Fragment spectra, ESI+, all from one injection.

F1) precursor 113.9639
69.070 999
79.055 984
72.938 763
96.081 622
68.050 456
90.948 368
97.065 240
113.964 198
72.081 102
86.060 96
Likely iron adduct ion: FeC2H4NO+. Estimated probability 0.97. RT = 347 s

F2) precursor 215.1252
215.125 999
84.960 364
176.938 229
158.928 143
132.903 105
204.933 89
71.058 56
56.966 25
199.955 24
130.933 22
Likely inorganic or metal-containing ion. Estimated probability 0.80. RT = 342 s

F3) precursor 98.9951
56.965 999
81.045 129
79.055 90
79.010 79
Likely inorganic or metal-containing ion. This scan alone may not settle the call. Estimated probability 0.78. RT = 350 s

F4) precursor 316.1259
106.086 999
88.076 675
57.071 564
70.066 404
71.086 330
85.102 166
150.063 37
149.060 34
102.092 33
Fragments with one fitting formula: 106.086 C4H12NO2+, 88.076 C4H10NO+, 57.071 C4H9+. RT = 355 s

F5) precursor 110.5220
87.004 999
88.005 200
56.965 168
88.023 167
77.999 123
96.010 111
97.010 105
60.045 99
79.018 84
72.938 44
Unassigned. RT = 345 s

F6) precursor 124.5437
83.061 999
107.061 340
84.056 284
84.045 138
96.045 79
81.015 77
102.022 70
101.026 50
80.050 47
No confident match or formula. RT = 343 s

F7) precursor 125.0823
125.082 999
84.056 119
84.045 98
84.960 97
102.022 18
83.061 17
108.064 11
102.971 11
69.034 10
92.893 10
Assigned ions: 84.056 C3H6N3+, 83.061 C4H7N2+. The ion is C5H9N4+. RT = 344 s

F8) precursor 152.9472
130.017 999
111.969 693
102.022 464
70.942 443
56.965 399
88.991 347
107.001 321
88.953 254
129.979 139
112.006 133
No confident match or formula. RT = 346 s

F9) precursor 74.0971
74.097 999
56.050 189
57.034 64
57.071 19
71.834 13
Ion formula probably C4H12N+. RT = 349 s

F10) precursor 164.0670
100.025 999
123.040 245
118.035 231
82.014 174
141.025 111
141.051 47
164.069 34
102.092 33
Likely magnesium adduct ion: MgC6H10N3O+. Estimated probability 0.56. RT = 354 s

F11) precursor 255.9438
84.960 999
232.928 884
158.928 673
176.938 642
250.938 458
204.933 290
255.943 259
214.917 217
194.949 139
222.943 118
Likely inorganic or metal-containing ion. Estimated probability 0.80. RT = 344 s

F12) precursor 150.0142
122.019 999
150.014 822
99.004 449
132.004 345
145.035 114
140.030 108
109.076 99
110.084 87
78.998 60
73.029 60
Mass differences fit H2O to 132.004, CO to 122.019. RT = 344 s

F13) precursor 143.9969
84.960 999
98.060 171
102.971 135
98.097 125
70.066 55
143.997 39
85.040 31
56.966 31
No annotation. RT = 349 s

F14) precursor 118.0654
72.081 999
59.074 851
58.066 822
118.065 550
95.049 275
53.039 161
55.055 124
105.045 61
The ion is C8H8N+. RT = 355 s

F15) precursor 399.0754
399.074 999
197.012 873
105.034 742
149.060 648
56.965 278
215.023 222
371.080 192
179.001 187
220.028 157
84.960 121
Formula candidates: C18H15N4O5S+ (score 0.09, explains 78%). Mass differences fit CO to 371.080. RT = 352 s

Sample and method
Instrument: Q Exactive Plus
Preparation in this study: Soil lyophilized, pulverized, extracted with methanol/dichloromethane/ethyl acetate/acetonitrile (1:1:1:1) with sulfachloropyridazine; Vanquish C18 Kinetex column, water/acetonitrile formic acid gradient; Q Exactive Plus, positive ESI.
This injection: setting: city: Binger; material: backyard soil; method: C18 reverse phase, positive mode, Q Exactive Plus; state: OK; extract: methanol/dichloromethane/ethyl acetate/acetonitrile 1:1:1:1
Study: Universtiy of Oklahoma USA soils 2019
Repository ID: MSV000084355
